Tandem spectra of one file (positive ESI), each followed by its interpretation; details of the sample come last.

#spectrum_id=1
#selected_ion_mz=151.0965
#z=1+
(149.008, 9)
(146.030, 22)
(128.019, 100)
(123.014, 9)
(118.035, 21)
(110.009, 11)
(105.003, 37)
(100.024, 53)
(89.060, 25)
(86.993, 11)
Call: Likely formula C6H14O4 ([M+H]+, ion C6H15O4+). Much of the strong signal is not assigned to this ion. Observed at 0.4 min.

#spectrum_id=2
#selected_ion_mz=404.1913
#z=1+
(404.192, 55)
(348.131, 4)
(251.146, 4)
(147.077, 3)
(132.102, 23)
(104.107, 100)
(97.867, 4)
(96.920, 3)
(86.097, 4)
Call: Fragments with one fitting formula: 132.102 C6H14NO2+, 104.107 C5H14NO+. Ranked ion formulas (unconfirmed): C18H30NO9+, score 0.67. Observed at 0.5 min.

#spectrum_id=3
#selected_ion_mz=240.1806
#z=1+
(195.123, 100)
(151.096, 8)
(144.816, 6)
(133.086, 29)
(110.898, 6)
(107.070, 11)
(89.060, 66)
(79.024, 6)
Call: Neutral losses: C2H7N to 195.123. Likely 3,6,9,12-Tetraoxatetradecan-1-ol, CCOCCOCCOCCOCCO (C10H22O5, [M+NH4]+). Class: Organooxygen compounds. Confidence 0.72. Observed at 0.5 min.
Possible structures for C10H22O5 [M+NH4]+ (probability): 3,6,9,12-Tetraoxatetradecan-1-ol, CCOCCOCCOCCOCCO (0.72); other (0.28)

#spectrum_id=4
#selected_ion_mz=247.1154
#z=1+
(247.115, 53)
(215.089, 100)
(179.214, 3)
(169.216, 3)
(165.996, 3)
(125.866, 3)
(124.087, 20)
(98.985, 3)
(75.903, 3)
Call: Neutral losses: CH4O to 215.089. Ion formula probably C9H20NaO6+. A better scan would help confirm this. Confidence 0.70. Observed at 0.5 min.

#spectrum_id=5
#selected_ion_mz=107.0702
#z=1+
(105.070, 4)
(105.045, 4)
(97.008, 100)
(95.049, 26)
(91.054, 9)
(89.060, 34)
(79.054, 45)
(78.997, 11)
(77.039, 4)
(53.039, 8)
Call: Neutral losses: H2O to 89.060. Fragment formulas: 89.060 C4H9O2+, 53.039 C4H5+. Likely formula C4H10O3 ([M+H]+, ion C4H11O3+). Much of the strong signal is not assigned to this ion. Observed at 0.6 min.

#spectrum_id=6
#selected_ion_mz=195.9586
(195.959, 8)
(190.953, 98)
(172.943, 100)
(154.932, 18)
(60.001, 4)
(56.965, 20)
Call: Reads as inorganic or metal-containing ion. Confidence 0.80. Observed at 0.8 min.

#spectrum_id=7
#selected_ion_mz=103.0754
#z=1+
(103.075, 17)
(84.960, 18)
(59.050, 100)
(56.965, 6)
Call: Likely formula C5H10O2 ([M+H]+, ion C5H11O2+). Confidence 0.83. Observed at 1.1 min.
Possible structures for C5H10O2 [M+H]+ (probability): 2,4-Dimethyl-1,3-dioxolane, CC1COC(C)O1 (0.15); other (0.85)

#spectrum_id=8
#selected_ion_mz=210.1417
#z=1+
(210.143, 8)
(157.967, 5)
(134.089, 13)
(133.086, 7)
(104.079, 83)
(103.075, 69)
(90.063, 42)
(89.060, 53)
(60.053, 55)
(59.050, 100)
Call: Likely COCCOCCOCCOCCO (C9H20O5, [M+H]+). Class: Organooxygen compounds. The selected precursor is its M+1 isotope peak. Confidence 0.78. Observed at 1.2 min.

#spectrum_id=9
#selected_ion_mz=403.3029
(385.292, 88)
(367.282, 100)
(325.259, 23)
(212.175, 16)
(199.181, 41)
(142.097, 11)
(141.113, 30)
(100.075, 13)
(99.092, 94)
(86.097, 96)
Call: Neutral losses: H2O to 385.292, 2 H2O to 367.282. Fragments with one fitting formula: 141.113 C6H13N4+, 100.075 C5H10NO+, 99.092 C5H11N2+, 86.097 C5H12N+. Ranked ion formulas (unconfirmed): C18H39N6O4+, score 0.87. Top candidate: [M+H]+ of C18H38N6O4. Observed at 2.1 min.

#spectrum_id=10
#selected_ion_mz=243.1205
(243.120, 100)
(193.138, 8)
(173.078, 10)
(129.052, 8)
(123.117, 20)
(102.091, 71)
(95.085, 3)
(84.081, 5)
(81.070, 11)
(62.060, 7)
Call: Fragments with one fitting formula: 123.117 C9H15+, 102.091 C5H12NO+, 84.081 C5H10N+, 81.070 C6H9+, 62.060 C2H8NO+. Observed at 2.1 min.

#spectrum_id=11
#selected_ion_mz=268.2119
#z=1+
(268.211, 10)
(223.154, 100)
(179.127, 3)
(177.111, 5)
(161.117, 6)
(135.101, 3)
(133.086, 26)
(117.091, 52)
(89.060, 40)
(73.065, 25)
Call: Neutral losses: C2H7N to 223.154. Likely formula C12H26O5 ([M+NH4]+, ion C12H30NO5+). Class: Organooxygen compounds. Confidence 0.87. Observed at 2.2 min.
Possible structures for C12H26O5 [M+NH4]+ (probability): 3,6,9,12,15-Pentaoxaheptadecane, CCOCCOCCOCCOCCOCC (0.10); other (0.90)

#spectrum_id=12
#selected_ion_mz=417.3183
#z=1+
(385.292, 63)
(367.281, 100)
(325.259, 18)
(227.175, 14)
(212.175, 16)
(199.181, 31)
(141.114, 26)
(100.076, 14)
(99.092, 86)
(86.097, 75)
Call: Neutral losses: CH4O to 385.292. Fragments with one fitting formula: 141.114 C6H13N4+, 100.076 C5H10NO+, 99.092 C5H11N2+, 86.097 C5H12N+. Observed at 2.4 min.

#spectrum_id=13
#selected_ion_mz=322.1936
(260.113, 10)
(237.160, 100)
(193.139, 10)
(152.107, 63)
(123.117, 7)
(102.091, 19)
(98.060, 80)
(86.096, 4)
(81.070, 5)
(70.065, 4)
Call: Fragments with one fitting formula: 152.107 C9H14NO+, 123.117 C9H15+, 102.091 C5H12NO+, 98.060 C5H8NO+, 81.070 C6H9+. Observed at 2.5 min.

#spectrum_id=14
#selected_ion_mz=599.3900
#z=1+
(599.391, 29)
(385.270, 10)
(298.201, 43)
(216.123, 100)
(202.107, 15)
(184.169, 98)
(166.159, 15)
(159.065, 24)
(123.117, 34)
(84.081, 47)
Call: Ion formula probably C31H55N2O9+. Confidence 0.67. Observed at 2.6 min.

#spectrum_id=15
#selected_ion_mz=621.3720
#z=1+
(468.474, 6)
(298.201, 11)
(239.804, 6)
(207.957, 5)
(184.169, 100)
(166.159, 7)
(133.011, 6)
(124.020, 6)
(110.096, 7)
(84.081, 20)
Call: Fragments with one fitting formula: 166.159 C11H20N+, 110.096 C7H12N+, 84.081 C5H10N+. Ranked ion formulas (unconfirmed): C31H54N2NaO9+, score 0.10. Observed at 2.6 min.

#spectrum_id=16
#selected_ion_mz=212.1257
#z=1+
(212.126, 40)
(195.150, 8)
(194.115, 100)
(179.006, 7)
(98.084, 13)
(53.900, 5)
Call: Neutral losses: H2O to 194.115. Ion formula probably C9H19NNaO3+. Confidence 0.59. Observed at 2.7 min.

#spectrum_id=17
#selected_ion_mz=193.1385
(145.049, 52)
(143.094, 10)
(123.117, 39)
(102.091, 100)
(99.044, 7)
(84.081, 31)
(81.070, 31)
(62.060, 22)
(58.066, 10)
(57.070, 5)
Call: Fragments with one fitting formula: 102.091 C5H12NO+, 62.060 C2H8NO+, 58.066 C3H8N+, 57.070 C4H9+. Observed at 2.7 min.

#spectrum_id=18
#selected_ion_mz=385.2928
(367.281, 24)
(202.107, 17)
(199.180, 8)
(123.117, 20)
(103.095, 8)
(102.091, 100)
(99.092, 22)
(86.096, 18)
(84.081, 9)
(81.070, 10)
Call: Neutral losses: H2O to 367.281. Fragments with one fitting formula: 123.117 C9H15+, 102.091 C5H12NO+, 99.092 C5H11N2+, 86.096 C5H12N+, 81.070 C6H9+. Ranked ion formulas (unconfirmed): C18H37N6O3+, score 0.53. Top candidate: [M+H]+ of C18H36N6O3. Observed at 2.7 min.

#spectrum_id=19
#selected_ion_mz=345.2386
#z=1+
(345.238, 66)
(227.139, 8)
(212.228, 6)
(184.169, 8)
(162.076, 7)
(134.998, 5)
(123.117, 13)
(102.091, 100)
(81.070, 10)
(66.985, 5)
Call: Likely formula C17H32N2O5 ([M+H]+, ion C17H33N2O5+). Confidence 0.76. Observed at 2.7 min.
Possible structures for C17H32N2O5 [M+H]+ (probability): CC1(C)CC(OC(=O)CCC(=O)OCCN)CC(C)(C)N1CCO (in silico) (0.15); other (0.85)

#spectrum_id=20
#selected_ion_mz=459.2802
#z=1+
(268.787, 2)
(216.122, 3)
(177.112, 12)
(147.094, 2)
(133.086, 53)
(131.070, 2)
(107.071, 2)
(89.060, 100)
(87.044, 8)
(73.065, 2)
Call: Likely decaethylene glycol, OCCOCCOCCOCCOCCOCCOCCOCCOCCOCCO (C20H42O11, [M+H]+). Class: Organooxygen compounds. Confidence 0.71. Observed at 2.8 min.
Possible structures for C20H42O11 [M+H]+ (probability): decaethylene glycol, OCCOCCOCCOCCOCCOCCOCCOCCOCCOCCO (0.71); other (0.29)

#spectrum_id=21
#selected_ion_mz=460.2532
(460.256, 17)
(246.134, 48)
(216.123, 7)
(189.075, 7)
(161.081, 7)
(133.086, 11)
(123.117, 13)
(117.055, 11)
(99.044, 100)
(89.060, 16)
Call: Ion formula probably C22H38NO9+. A better scan would help confirm this. Confidence 0.81. Observed at 2.8 min.

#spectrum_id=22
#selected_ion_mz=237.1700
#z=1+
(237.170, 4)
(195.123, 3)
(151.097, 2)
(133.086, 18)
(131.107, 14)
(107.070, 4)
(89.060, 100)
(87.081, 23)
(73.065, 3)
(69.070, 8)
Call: [M+H]+ of C11H24O5; best candidate, uncertain: 2-[2-[2-(2-propoxyethoxy)ethoxy]ethoxy]ethanol, CCCOCCOCCOCCOCCO. Class: Organooxygen compounds. Confidence 0.66. Observed at 2.9 min.
Possible structures for C11H24O5 [M+H]+ (probability): 2-[2-[2-(2-propoxyethoxy)ethoxy]ethoxy]ethanol, CCCOCCOCCOCCOCCO (0.66); other (0.34)

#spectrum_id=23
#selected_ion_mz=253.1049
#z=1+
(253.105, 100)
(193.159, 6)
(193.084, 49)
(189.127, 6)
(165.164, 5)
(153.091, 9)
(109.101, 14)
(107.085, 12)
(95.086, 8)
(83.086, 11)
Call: Neutral losses: C2H4O2 to 193.084. Ion formula probably C11H18NaO5+. Confidence 0.65. Observed at 3.1 min.

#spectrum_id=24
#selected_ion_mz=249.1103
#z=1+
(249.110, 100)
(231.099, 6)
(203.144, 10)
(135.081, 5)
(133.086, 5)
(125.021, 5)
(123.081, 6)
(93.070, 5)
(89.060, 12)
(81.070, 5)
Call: Neutral losses: H2O to 231.099. Ion formula probably C12H18NaO4+. A better scan would help confirm this. Confidence 0.88. Observed at 3.1 min.
Possible structures for C12H18O4 [M+Na]+ (probability): Chloriolide, CC1CCCC(O)C=CC(O)C=CC(=O)O1 (0.17); CC1=CCC(O)(C2(C)CCC(=O)O2)CC1O (0.04); Dendrodolide N, CC1CCCC(=O)CC=CC(O)CC(=O)O1 (0.04); other (0.75)

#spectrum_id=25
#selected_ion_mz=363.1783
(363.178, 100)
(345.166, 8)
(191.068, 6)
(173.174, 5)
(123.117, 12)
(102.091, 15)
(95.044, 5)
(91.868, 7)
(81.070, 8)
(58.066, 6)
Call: Ion formula probably C18H28NaO6+. This ion alone may not settle the call. Observed at 3.1 min.

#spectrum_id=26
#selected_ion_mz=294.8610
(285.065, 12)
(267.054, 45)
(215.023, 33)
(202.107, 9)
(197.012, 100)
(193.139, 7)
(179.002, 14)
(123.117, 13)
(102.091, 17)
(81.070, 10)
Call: Fragments with one fitting formula: 81.070 C6H9+. Observed at 3.4 min.

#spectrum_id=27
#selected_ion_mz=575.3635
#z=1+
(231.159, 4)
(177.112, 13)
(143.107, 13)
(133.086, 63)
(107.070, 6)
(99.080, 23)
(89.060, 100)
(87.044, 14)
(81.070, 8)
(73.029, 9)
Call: Ion formula probably C26H55O13+. Class: Organooxygen compounds. Confidence 0.81. Observed at 3.5 min.

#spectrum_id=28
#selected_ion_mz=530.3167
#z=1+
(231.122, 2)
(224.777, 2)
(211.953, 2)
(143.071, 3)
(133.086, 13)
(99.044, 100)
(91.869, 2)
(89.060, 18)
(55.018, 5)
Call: Main product ions: 133.086 C6H13O3+, 99.044 C5H7O2+, 89.060 C4H9O2+, 55.018 C3H3O+. [M+NH4]+ of C23H44O12; best candidate, uncertain: C=CC(=O)OCCOCCOCCOCCOCCOCCOCCOCCOCCOCCO. Class: Carboxylic acids and derivatives. Confidence 0.64. Observed at 3.5 min.
Possible structures for C23H44O12 [M+NH4]+ (probability): C=CC(=O)OCCOCCOCCOCCOCCOCCOCCOCCOCCOCCO (0.64); other (0.36)

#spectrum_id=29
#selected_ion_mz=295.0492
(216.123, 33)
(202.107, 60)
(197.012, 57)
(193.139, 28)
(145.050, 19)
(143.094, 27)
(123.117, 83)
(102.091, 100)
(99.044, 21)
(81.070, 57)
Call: Reads as metal adduct ion. A better scan would help confirm this. Confidence 0.82. Observed at 3.5 min.

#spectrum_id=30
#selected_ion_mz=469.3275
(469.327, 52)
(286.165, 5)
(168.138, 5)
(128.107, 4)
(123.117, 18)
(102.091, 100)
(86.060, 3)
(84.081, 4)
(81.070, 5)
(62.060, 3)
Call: Ion formula probably C25H45N2O6+. Confidence 0.52. Observed at 3.5 min.

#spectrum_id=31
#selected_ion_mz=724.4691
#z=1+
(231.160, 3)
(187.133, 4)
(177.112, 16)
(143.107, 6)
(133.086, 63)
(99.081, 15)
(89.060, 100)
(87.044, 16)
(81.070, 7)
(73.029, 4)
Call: Fragments: 133.086 C6H13O3+, 89.060 C4H9O2+. Ion formula probably C32H70NO16+. Confidence 0.59. Observed at 3.6 min.
Possible structures for C32H66O16 [M+NH4]+ (probability): OCCOCCOCCOCCOCCOCCOCCOCCCCOCCOCCOCCOCCOCCOCCOCCO (in silico) (0.11); CCOCCOCCOCCOCCOCCOCCOCCOCCOCCOCCOCCOCCOCCOCCOCCO (0.04); other (0.85)

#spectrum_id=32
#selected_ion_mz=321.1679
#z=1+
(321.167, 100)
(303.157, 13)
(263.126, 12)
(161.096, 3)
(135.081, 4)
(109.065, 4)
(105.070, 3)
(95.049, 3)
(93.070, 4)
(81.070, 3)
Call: Neutral losses: H2O to 303.157. Ion formula probably C16H26NaO5+. A better scan would help confirm this. Confidence 0.68. Observed at 3.7 min.

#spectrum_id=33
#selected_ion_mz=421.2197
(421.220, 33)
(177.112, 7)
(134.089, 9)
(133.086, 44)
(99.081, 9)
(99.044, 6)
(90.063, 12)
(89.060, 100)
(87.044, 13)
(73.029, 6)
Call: Ion formula probably C21H34NaO7+. Confidence 0.53. Observed at 3.8 min.

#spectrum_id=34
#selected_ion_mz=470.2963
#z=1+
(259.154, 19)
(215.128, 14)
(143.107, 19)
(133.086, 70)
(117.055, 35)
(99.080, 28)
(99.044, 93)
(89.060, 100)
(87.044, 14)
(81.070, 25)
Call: Likely formula C21H40O10 ([M+NH4]+, ion C21H44NO10+). Confidence 0.89. Observed at 3.9 min.

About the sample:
Source given for the study: environmental samples
Mass spectrometer: Q Exactive
Run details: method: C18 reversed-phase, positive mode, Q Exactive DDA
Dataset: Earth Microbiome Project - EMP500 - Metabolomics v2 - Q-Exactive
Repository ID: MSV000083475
